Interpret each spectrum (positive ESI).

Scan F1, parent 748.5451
strong (>30%): 89.0598 [C4H9O2+] 59.0497 [C3H7O+]
medium (5-30%): 733.0180 510.4156 469.2809 445.0458 388.0944 225.0757 [C11H13O5+] 204.8336 203.1646 [C11H23O3+] 159.1384 [C9H19O2+] 145.1227 [C8H17O2+] 133.0858 [C6H13O3+] 103.0755 [C5H11O2+] 101.0964 [C6H13O+] 72.8822 57.0704 [C4H9+] 55.0548 [C4H7+]
Interpretation: Ion C36H78NO14+, likely [M+NH4]+ of C36H74O14; structure open. RT 4.7 min.

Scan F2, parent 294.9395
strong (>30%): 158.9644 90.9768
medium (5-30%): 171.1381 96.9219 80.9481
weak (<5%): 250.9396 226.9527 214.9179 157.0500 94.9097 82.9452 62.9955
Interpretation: Likely inorganic or metal-containing ion. RT 4.1 min.

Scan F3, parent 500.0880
strong (>30%): 247.0081 [C14H9Cl2+]
medium (5-30%): 309.0267 307.0295 [C16H13Cl2O2+] 289.0197 [C16H11Cl2O+] 261.0238 [C15H11Cl2+] 249.0051 248.0118 212.0391 [C14H9Cl+•] 141.0190 [C6H5O4+] 133.0866 [C6H13O3+] 103.0758 [C5H11O2+] 91.8924 89.0599 [C4H9O2+] 59.0497 [C3H7O+]
weak (<5%): 192.1875 172.9122 91.8899 87.0443 [C4H7O2+]
Interpretation: Ion C22H24Cl2NO8+, likely [M+NH4]+ of C22H20Cl2O8; structure open. A better scan would help confirm this. RT 4.1 min.

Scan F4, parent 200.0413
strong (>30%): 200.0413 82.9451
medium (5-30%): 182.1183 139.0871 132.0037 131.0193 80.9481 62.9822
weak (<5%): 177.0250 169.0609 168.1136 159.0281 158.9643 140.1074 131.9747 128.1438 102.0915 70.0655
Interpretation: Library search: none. No confident formula. RT 0.3 min.

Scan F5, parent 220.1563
strong (>30%): 179.0932 178.1092 [C8H12N5+ (loss of C3H6)] 161.0825 [C8H9N4+ (loss of C3H9N)] 137.0827 [C6H9N4+ (loss of C5H9N)]
medium (5-30%): 220.1561 [C11H18N5+ (precursor)] 202.1092 177.1145 175.0984 [C9H11N4+ (loss of C2H7N)] 163.0983 [C8H11N4+ (loss of C3H7N)] 138.1031 [C7H12N3+ (loss of C4H6N2)] 136.0875 [C7H10N3+ (loss of C4H8N2)] 134.0717 [C7H8N3+ (loss of C4H10N2)] 112.0873 [C5H10N3+] 111.0920 [C6H11N2+] 110.0717 [C5H8N3+] 109.0765 [C6H9N2+] 97.0762 [C5H9N2+] 70.0655 [C4H8N+]
Interpretation: Tentative composition C11H18N5+. RT 8.2 min.

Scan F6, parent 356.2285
strong (>30%): 220.9348 117.0549 [C5H9O3+] 103.0392 [C4H7O3+] 90.9768 59.0497 [C3H7O+]
medium (5-30%): 350.2929 288.9218 161.1174 [C8H17O3+] 161.0808 [C7H13O4+] 155.1389 147.0656 [C6H11O4+] 103.0753 [C5H11O2+] 89.0597 [C4H9O2+] 87.0443 [C4H7O2+] 80.9480
weak (<5%): 124.0557 105.9069 98.9529
Interpretation: Tentative composition C15H34NO8+. The call may need more than this one scan. RT 2.8 min.

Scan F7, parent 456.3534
strong (>30%): 159.1381 [C9H19O2+] 103.0757 [C5H11O2+] 89.0599 [C4H9O2+] 59.0497 [C3H7O+]
medium (5-30%): 423.8810 400.2685 372.2990 262.9230 145.1227 [C8H17O2+] 117.0545 [C5H9O3+] 101.0962 [C6H13O+] 101.0599 [C5H9O2+] 90.9768 87.0805 [C5H11O+] 87.0442 [C4H7O2+] 64.9779 57.0705 [C4H9+] 55.0548 [C4H7+]
Interpretation: Ion C22H50NO8+, likely [M+NH4]+ of C22H46O8; structure open. A better scan would help confirm this. RT 4.4 min.

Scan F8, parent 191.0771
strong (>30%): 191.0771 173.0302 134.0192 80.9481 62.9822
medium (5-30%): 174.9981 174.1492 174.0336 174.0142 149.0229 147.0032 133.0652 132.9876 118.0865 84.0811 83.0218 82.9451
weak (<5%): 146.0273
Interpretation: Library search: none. No confident formula. By mass alone: 118.0865 C5H12NO2+. RT 0.2 min.

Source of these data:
Source: Homo sapiens
MS platform: Q Exactive
Sample metadata: material: serum
Project: U19 T1000 Serum Untargeted Metabolomics
MassIVE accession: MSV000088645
